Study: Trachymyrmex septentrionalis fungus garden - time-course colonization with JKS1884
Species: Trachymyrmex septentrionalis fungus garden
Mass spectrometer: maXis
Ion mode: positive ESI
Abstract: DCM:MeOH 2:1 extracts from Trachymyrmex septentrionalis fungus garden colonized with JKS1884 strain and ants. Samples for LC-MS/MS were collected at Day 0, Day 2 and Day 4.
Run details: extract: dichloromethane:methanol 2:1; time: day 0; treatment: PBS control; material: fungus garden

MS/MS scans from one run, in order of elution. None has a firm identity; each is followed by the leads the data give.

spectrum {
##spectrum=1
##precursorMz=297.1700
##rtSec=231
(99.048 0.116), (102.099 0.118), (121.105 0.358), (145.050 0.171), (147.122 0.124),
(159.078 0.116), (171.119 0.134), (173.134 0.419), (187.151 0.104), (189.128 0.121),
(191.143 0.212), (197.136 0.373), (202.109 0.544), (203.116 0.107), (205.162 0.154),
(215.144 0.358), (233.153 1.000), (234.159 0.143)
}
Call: Ion formula C16H25O5+; adduct and structure open. This scan alone may not settle the call. Much of the strong signal is not assigned to this ion.

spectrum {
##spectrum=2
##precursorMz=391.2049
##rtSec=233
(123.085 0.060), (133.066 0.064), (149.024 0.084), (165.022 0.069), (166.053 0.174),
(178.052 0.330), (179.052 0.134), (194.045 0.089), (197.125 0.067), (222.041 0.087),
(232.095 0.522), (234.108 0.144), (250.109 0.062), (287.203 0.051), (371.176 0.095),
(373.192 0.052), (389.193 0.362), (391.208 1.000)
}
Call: Unassigned.

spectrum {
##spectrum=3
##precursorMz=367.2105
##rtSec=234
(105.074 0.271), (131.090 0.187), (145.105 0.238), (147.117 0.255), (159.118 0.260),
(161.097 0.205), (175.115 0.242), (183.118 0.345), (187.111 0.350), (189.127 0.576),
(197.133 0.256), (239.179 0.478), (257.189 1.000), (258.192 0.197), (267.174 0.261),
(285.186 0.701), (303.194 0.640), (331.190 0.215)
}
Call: Ion formula C20H31O6+; adduct and structure open. This scan alone may not settle the call.

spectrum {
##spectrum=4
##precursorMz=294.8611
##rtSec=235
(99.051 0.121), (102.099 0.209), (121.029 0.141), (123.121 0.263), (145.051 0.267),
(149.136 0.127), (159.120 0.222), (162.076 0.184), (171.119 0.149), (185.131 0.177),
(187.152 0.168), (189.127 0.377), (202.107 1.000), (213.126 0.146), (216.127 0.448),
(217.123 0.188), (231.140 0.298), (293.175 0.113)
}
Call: Unknown.

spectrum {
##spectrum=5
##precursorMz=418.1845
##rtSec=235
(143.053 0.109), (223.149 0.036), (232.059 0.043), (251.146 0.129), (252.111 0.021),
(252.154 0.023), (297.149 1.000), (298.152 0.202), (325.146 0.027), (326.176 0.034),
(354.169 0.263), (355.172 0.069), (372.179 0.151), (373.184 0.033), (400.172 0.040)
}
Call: Ion formula probably C22H28NO7+. This scan alone may not settle the call.
Peak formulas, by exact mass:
297.149: C19H21O3+
354.169: C18H26O7+•

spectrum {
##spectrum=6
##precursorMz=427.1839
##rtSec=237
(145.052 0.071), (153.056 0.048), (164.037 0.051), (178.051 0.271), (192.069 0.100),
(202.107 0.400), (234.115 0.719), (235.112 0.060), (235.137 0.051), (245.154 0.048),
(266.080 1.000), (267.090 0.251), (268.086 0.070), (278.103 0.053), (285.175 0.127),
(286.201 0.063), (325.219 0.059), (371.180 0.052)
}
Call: Ion C23H27N2O6+, likely [M+H]+ of C23H26N2O6; structure open. This scan alone may not settle the call.
Peak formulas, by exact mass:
153.056: C8H9O3+
178.051: C9H8NO3+
192.069: C13H8N2+•
234.115: C13H16NO3+
235.112: C17H15O+
245.154: C16H21O2+
266.080: C13H14O6+•
267.090: C16H13NO3+•
278.103: C14H16NO5+
285.175: C18H23NO2+•

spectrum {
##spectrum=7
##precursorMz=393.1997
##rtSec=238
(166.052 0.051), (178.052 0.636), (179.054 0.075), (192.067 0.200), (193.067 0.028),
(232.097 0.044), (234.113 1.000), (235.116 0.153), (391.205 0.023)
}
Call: Ion formula probably C20H29N2O6+.
Peak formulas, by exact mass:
192.067: C10H10NO3+
232.097: C13H14NO3+
234.113: C13H16NO3+

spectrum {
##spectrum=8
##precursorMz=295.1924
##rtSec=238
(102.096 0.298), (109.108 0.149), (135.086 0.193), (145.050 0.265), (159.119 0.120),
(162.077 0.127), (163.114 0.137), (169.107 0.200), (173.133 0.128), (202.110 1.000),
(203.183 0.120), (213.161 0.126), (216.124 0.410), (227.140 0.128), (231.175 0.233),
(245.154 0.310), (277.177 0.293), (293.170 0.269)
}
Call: Small ions: 163.114 C11H15O+.

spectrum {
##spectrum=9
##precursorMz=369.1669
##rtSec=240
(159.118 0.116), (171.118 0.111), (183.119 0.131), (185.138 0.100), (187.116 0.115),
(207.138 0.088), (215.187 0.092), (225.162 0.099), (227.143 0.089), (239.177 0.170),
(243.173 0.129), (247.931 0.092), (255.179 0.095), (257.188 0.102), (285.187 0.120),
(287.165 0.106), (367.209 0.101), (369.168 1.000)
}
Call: Ion formula C20H26NaO5+; adduct and structure open. This scan alone may not settle the call.

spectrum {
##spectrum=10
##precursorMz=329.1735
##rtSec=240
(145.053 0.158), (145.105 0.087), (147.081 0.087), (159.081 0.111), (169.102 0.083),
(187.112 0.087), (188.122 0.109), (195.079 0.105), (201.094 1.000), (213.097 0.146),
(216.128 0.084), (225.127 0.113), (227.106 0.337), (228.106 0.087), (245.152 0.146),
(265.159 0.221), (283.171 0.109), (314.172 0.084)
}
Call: Ion formula C20H25O4+; adduct and structure open. This scan alone may not settle the call. Much of the strong signal is not assigned to this ion.

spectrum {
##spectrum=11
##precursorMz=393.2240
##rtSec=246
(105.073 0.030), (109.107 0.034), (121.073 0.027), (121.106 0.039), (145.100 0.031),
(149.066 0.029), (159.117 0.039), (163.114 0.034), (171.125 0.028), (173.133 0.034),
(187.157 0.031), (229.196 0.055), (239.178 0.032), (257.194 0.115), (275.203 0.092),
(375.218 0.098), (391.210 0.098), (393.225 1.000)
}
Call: Ion formula probably C20H34NaO6+. This scan alone may not settle the call.

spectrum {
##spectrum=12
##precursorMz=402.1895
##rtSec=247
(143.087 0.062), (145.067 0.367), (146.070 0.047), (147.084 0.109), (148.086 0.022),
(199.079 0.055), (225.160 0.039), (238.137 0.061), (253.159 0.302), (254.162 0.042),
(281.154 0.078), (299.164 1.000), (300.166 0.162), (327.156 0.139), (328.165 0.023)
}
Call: Ion formula probably C22H28NO6+. This scan alone may not settle the call.

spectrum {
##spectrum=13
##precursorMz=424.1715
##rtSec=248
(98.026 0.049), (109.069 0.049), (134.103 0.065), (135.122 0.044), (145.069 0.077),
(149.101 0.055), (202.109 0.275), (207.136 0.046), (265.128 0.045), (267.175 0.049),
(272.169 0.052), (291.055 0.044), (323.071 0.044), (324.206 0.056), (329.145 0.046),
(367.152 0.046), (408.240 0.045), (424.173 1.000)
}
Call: Ion formula probably C22H27NNaO6+. Another ion of the same compound would help confirm this.

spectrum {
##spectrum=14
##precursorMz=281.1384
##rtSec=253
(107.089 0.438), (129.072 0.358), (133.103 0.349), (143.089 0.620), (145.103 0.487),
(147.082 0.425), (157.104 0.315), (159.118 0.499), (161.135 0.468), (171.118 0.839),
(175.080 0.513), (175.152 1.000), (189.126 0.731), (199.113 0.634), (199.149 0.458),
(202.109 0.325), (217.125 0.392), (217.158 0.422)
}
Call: Ion C15H21O5+, likely [M+H]+ of C15H20O5; structure open. Much of the strong signal is not assigned to this ion.

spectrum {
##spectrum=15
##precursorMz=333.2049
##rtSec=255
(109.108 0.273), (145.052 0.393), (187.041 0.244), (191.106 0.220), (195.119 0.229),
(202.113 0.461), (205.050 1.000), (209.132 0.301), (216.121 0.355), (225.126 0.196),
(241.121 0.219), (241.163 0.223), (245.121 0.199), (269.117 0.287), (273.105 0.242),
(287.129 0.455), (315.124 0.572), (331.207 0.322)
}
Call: Ion C20H29O4+, likely [M+H]+ of C20H28O4; structure open. Much of the strong signal is not assigned to this ion.
